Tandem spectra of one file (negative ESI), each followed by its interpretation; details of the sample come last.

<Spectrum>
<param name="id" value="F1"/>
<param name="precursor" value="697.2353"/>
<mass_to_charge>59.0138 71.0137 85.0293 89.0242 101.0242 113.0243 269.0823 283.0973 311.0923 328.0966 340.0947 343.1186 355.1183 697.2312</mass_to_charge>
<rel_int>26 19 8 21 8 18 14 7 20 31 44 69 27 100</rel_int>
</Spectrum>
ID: Ranked ion formulas (unconfirmed): C32H41O17- (94% of fragment height). If right, neutral C32H42O17, [M-H]-. Assuming C32H41O17-: fragment formulas: 355.1183 C20H19O6-, 343.1186 C19H19O6-, 311.0923 C18H15O5-, 283.0973 C17H15O4-, 269.0823 C16H13O4-, 113.0243 C5H5O3-, 101.0242 C4H5O3-, 89.0242 C3H5O3-, 85.0293 C4H5O2-, 71.0137 C3H3O2-, 59.0138 C2H3O2-. Collision energy 27.5.

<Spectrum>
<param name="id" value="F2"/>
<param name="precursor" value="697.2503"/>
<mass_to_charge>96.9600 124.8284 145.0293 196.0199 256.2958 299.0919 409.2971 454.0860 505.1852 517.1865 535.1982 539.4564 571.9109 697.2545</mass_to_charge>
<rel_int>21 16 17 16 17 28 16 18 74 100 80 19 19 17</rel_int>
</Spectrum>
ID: Likely formula C36H42O14 ([M-H]-, ion C36H41O14-). Collision energy 27.5.

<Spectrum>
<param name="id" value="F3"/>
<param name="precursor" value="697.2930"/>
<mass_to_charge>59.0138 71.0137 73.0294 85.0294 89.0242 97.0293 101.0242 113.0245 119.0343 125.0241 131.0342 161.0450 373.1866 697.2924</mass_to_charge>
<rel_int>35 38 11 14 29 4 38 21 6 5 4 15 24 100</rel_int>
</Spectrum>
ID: Likely formula C30H50O18 ([M-H]-, ion C30H49O18-). Estimated probability 0.83. Collision energy 27.5.
Peaks: 697.2924 C30H49O18- precursor; 373.1866 C18H29O8-; 161.0450 C6H9O5-; 125.0241 C6H5O3-; 119.0343 C4H7O4-; 113.0245 C5H5O3-; 101.0242 C4H5O3-; 97.0293 C5H5O2-; 89.0242 C3H5O3-; 85.0294 C4H5O2-; 73.0294 C3H5O2-; 71.0137 C3H3O2-; 59.0138 C2H3O2-

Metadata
Study organism: Selaginella moellendorffii
Acquired on: Q Exactive
Study: Reference metabolome of Selaginella moellendorffii, several tissues, redundant spectra removed
